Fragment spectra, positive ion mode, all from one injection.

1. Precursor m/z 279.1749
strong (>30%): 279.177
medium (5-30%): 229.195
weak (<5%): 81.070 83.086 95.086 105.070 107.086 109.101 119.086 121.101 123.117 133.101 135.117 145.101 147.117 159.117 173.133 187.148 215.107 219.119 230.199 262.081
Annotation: Small ions: 173.133 C13H17+, 159.117 C12H15+, 147.117 C11H15+, 145.101 C11H13+, 135.117 C10H15+, 133.101 C10H13+, 121.101 C9H13+, 119.086 C9H11+, 109.101 C8H13+, 107.086 C8H11+, 105.070 C8H9+, 95.086 C7H11+, 83.086 C6H11+, 81.070 C6H9+. Elutes at 10.0 min.

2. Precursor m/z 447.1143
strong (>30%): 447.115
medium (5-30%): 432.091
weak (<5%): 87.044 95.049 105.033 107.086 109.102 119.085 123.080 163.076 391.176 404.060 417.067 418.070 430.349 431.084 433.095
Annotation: Small ions: 119.085 C9H11+, 109.102 C8H13+, 107.086 C8H11+, 87.044 C4H7O2+. Formula candidates: C18H23O13+, score 0.47. Elutes at 10.0 min.

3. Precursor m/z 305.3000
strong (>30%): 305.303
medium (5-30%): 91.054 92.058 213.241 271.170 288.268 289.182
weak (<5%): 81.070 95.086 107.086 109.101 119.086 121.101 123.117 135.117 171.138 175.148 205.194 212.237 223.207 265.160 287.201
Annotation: Small ions: 95.086 C7H11+, 91.054 C7H7+, 81.070 C6H9+. Often a marker: 91.054 (benzyl or tropylium); isomers are possible. Elutes at 10.0 min.

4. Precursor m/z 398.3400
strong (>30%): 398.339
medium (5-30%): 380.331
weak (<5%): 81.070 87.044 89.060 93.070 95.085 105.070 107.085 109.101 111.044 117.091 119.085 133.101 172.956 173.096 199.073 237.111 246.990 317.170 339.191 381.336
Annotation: Precursor loses H2O to 380.331. Small ions: 133.101 C10H13+, 119.085 C9H11+, 109.101 C8H13+, 107.085 C8H11+, 105.070 C8H9+, 95.085 C7H11+, 93.070 C7H9+, 89.060 C4H9O2+, 87.044 C4H7O2+, 81.070 C6H9+. Elutes at 10.0 min.

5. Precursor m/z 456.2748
strong (>30%): 148.004
medium (5-30%): 331.261 [C20H36NaO2+ (loss of C2H7NO3S)] 438.265 [C22H41NNaO4S+ (loss of H2O)] 439.268 456.276 [C22H43NNaO5S+ (precursor)]
weak (<5%): 149.008 313.248 332.265 420.256
Annotation: A weak lead: FA 20:1;O amide of taurine, C22H43NO5S, [M+Na]+. Another ion of the same compound would help confirm this. Estimated probability 0.63. Elutes at 10.0 min.

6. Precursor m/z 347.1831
strong (>30%): 347.183 [C18H28NaO5+ (precursor)]
medium (5-30%): 291.120 [C14H20NaO5+ (loss of C4H8)]
weak (<5%): 248.102 292.123
Annotation: Tentative composition C18H28NaO5+. Estimated probability 0.64. Elutes at 10.1 min.

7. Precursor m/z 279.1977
strong (>30%): 279.195 [C17H27O3+ (precursor)]
medium (5-30%): 149.096 [C10H13O+ (loss of C7H14O2)] 191.107 [C12H15O2+ (loss of C5H12O)] 219.175 [C15H23O+ (loss of C2H4O2)] 223.133 [C13H19O3+ (loss of C4H8)] 229.195
weak (<5%): 81.070 [C6H9+ (loss of C11H18O3)] 95.086 [C7H11+ (loss of C10H16O3)] 107.086 [C8H11+ (loss of C9H16O3)] 109.101 [C8H13+ (loss of C9H14O3)] 121.101 [C9H13+ (loss of C8H14O3)] 133.101 [C10H13+ (loss of C7H14O3)] 135.117 [C10H15+ (loss of C7H12O3)] 145.101 [C11H13+ (loss of C6H14O3)] 147.117 [C11H15+ (loss of C6H12O3)] 163.112 [C11H15O+ (loss of C6H12O2)] 167.071 [C9H11O3+ (loss of C8H16)] 205.159 [C14H21O+ (loss of C3H6O2)] 219.117 247.169 [C16H23O2+ (loss of CH4O)] 251.143 264.172 [C16H24O3+•]
Annotation: Likely formula C17H26O3 ([M+H]+, ion C17H27O3+). Estimated probability 0.74. Elutes at 10.1 min.

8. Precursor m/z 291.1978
strong (>30%): 249.185 [C16H25O2+ (loss of C2H2O)]
medium (5-30%): 89.060 250.188 291.195 [C18H27O3+ (precursor)]
weak (<5%): 85.101 95.086 133.086 151.097 161.097 189.073 203.089 233.154 251.162 275.200
Annotation: Tentative composition C18H27O3+. Estimated probability 0.79. Elutes at 10.1 min.

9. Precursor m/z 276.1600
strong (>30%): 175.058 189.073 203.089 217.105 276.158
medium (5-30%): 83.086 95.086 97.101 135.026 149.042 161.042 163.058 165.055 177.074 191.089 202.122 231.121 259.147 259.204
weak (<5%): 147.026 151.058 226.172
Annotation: Small ions: 97.101 C7H13+, 95.086 C7H11+, 83.086 C6H11+. Elutes at 10.1 min.

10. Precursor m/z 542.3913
strong (>30%): 185.154 [C11H21O2+ (piece *CCOC(=O)CCCCCCCC)]
medium (5-30%): 103.075 [C5H11O2+ (piece *CCOCCOC)] 147.102 [C7H15O3+ (piece *CCOCCOCCOC)] 186.157 242.285 [C16H36N+]
weak (<5%): 81.070 89.060 95.086 107.085 135.081 301.162 542.399
Annotation: [M+NH4]+ of C26H52O10, probably CCCCCCCCC(=O)OCCOCCOCCOCCOCCOCCOCCOCCOC. Class: Fatty Acyls. Estimated probability 0.73. Elutes at 10.1 min.
Chance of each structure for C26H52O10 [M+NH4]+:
  CCCCCCCCC(=O)OCCOCCOCCOCCOCCOCCOCCOCCOC (0.73)
  none of these (0.27)

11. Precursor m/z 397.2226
strong (>30%): 209.117 [C12H17O3+ (loss of C9H16O4)] 237.112 [C13H17O4+ (loss of C8H16O3)] 380.332
medium (5-30%): 153.055 [C8H9O3+] 181.049 [C9H9O4+] 191.107 [C12H15O2+] 210.121 219.103 [C13H15O3+ (loss of C8H18O4)] 238.115 293.174 [C17H25O4+ (loss of C4H8O3)] 294.177 318.240 357.149 379.317
weak (<5%): 81.070 89.060 107.086 111.044 [C6H7O2+] 133.101 159.057 262.217 357.204
Annotation: Likely formula C21H32O7 ([M+H]+, ion C21H33O7+). Estimated probability 0.79. Elutes at 10.2 min.

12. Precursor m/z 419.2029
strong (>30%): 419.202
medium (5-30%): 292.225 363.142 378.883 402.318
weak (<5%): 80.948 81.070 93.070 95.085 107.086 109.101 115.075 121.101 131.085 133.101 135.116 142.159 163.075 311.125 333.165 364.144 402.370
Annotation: Tentative composition C21H32NaO7+. Elutes at 10.2 min.

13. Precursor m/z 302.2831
strong (>30%): 302.284 [C21H36N+ (precursor)]
weak (<5%): 81.070 [C6H9+] 83.086 [C6H11+] 93.070 [C7H9+] 95.086 [C7H11+] 105.070 [C8H9+ (loss of C13H27N)] 107.086 [C8H11+ (loss of C13H25N)] 109.101 [C8H13+ (loss of C13H23N)] 119.086 [C9H11+ (loss of C12H25N)] 121.101 [C9H13+ (loss of C12H23N)] 123.117 [C9H15+ (loss of C12H21N)] 133.101 [C10H13+ (loss of C11H23N)] 253.195 257.192 261.183 285.185 285.223
Annotation: Tentative composition C21H36N+. Estimated probability 0.51. Elutes at 10.2 min.

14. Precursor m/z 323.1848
strong (>30%): 263.164 [C16H23O3+ (loss of C2H4O2)] 291.159 [C17H23O4+ (loss of CH4O)]
medium (5-30%): 207.102 [C12H15O3+ (loss of C6H12O2)] 264.168 279.198 289.216 292.162
weak (<5%): 87.043 95.084 101.058 107.084 109.099 121.099 133.099 135.115 187.146 208.104 209.154 243.210 271.205 282.199 283.189
Annotation: Likely formula C18H26O5 ([M+H]+, ion C18H27O5+). A better scan would help confirm this. Estimated probability 0.88. Elutes at 10.2 min.

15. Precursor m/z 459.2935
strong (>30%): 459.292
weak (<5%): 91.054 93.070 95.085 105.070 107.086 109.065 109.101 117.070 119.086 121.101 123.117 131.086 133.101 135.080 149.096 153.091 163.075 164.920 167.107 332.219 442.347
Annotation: Small ions: 133.101 C10H13+, 131.086 C10H11+, 123.117 C9H15+, 121.101 C9H13+, 119.086 C9H11+, 117.070 C9H9+, 109.101 C8H13+, 107.086 C8H11+, 105.070 C8H9+, 95.085 C7H11+, 93.070 C7H9+, 91.054 C7H7+. Often a marker: 91.054 (benzyl or tropylium); isomers are possible. Formula candidates: C24H43O8+, score 0.31. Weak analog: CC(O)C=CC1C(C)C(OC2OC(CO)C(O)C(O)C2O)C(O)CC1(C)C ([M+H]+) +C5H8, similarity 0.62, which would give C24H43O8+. Elutes at 10.2 min.

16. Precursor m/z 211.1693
strong (>30%): 95.086 [C7H11+ (loss of C6H12O2)] 98.984 109.101 [C8H13+ (loss of C5H10O2)] 211.169 [C13H23O2+ (precursor)]
medium (5-30%): 81.070 [C6H9+ (loss of C7H14O2)] 83.086 [C6H11+ (loss of C7H12O2)] 85.065 [C5H9O+ (loss of C8H14O)] 85.101 [C6H13+ (loss of C7H10O2)] 95.049 [C6H7O+ (loss of C7H16O)] 97.101 [C7H13+ (loss of C6H10O2)] 109.065 [C7H9O+ (loss of C6H14O)] 110.105 113.060 [C6H9O2+ (loss of C7H14)] 123.081 [C8H11O+ (loss of C5H12O)] 123.117 [C9H15+ (loss of C4H8O2)] 127.076 [C7H11O2+ (loss of C6H12)] 137.096 [C9H13O+ (loss of C4H10O)] 141.091 [C8H13O2+ (loss of C5H10)] 151.148 [C11H19+ (loss of C2H4O2)] 155.107 [C9H15O2+ (loss of C4H8)] 165.164 [C12H21+ (loss of CH2O2)]
weak (<5%): 175.148 [C13H19+ (loss of 2 H2O)]
Annotation: Likely formula C13H22O2 ([M+H]+, ion C13H23O2+). Estimated probability 0.96. Elutes at 10.2 min.

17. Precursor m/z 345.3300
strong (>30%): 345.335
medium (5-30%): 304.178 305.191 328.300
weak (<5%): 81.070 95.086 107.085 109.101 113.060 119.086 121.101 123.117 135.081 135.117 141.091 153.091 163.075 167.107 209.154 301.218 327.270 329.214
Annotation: Small ions: 135.117 C10H15+, 135.081 C9H11O+, 123.117 C9H15+, 121.101 C9H13+, 119.086 C9H11+, 109.101 C8H13+, 107.085 C8H11+, 95.086 C7H11+, 81.070 C6H9+. Elutes at 10.2 min.

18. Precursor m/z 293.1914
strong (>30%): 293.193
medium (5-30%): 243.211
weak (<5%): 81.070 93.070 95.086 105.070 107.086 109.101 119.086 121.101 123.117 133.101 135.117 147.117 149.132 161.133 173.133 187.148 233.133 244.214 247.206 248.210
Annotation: Small ions: 173.133 C13H17+, 161.133 C12H17+, 149.132 C11H17+, 147.117 C11H15+, 135.117 C10H15+, 133.101 C10H13+, 123.117 C9H15+, 121.101 C9H13+, 119.086 C9H11+, 109.101 C8H13+, 107.086 C8H11+, 105.070 C8H9+, 95.086 C7H11+, 93.070 C7H9+, 81.070 C6H9+. Elutes at 10.2 min.

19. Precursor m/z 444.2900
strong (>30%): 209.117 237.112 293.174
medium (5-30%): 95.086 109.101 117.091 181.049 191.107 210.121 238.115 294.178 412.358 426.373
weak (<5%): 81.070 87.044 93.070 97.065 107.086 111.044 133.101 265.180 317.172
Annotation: Small ions: 109.101 C8H13+, 95.086 C7H11+. Elutes at 10.3 min.

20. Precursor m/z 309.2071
strong (>30%): 85.029 [C4H5O2+] 115.039 [C5H7O3+ (loss of C13H22O)] 175.112 [C12H15O+ (loss of C6H14O3)] 193.122 [C12H17O2+ (loss of C6H12O2)] 221.118 [C13H17O3+ (loss of C5H12O)]
medium (5-30%): 83.086 [C6H11+] 87.044 [C4H7O2+] 116.042 119.086 [C9H11+ (loss of C9H18O4)] 133.101 [C10H13+ (loss of C8H16O4)] 137.060 [C8H9O2+ (loss of C10H20O2)] 147.117 [C11H15+ (loss of C7H14O4)] 161.096 [C11H13O+ (loss of C7H16O3)] 165.055 [C9H9O3+ (loss of C9H20O)] 179.107 [C11H15O2+ (loss of C7H14O2)] 203.107 222.121 249.185 [C16H25O2+ (loss of C2H4O2)] 253.143 [C14H21O4+ (loss of C4H8)] 269.193 281.211 [C17H29O3+ (loss of CO)] 309.207 [C18H29O4+ (precursor)]
Annotation: Tentative composition C18H29O4+. Estimated probability 0.80. Elutes at 10.3 min.

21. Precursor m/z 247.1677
strong (>30%): 124.087 [C6H10N3+ (loss of C6H9N3)] 247.169 [C12H19N6+ (precursor)]
medium (5-30%): 125.091 136.076 148.088 [C8H10N3+ (loss of C4H9N3)]
weak (<5%): 83.061 85.065 85.101 89.060 105.070 119.086 131.086 133.065 145.101 159.117 161.096 165.114 177.090 189.114 206.141 207.173 229.159
Annotation: Tentative composition C12H19N6+. Estimated probability 0.74. Elutes at 10.3 min.

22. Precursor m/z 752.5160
strong (>30%): 89.060 [C4H9O2+] 133.086 [C6H13O3+] 277.216 [C18H29O2+]
medium (5-30%): 87.044 [C4H7O2+] 121.065 [C8H9O+] 131.070 [C6H11O3+] 134.090 147.081 [C10H11O+] 149.096 [C10H13O+] 165.091 [C10H13O2+] 175.097 [C8H15O4+] 177.113 [C8H17O4+] 233.190 [C16H25O+] 234.193 259.207 [C18H27O+] 278.218 321.242 [C20H33O3+] 447.347 752.512 [C38H74NO13+ (precursor)]
weak (<5%): 209.117 735.490 736.492
Annotation: Tentatively CC(C)(C)CC(C)(C)c1ccc(OCCOCCOCCOCCOCCOCCOCCOCCOCCOCCOCCOCCO)cc1 (C38H70O13, [M+NH4]+). Class: Benzene and substituted derivatives. Estimated probability 0.58. Elutes at 10.3 min.
Chance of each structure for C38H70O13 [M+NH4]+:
  CC(C)(C)CC(C)(C)c1ccc(OCCOCCOCCOCCOCCOCCOCCOCCOCCOCCOCCOCCO)cc1 (0.58)
  CCCCCCCCc1ccc(OCCOCCOCCOCCOCCOCCOCCOCCOCCOCCOCCOCCO)cc1 (0.08)
  none of these (0.34)

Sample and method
Source given for the study: environmental samples
Instrument: Q Exactive
Preparation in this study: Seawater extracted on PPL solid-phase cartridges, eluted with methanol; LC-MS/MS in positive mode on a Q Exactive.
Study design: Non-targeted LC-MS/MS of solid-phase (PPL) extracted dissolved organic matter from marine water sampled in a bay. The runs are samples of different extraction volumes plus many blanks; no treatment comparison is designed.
Extract: PPL solid-phase extraction
Material: seawater dissolved organic matter
Method: positive mode
Dataset: Marine DOM Hawaii K-Bay Survey
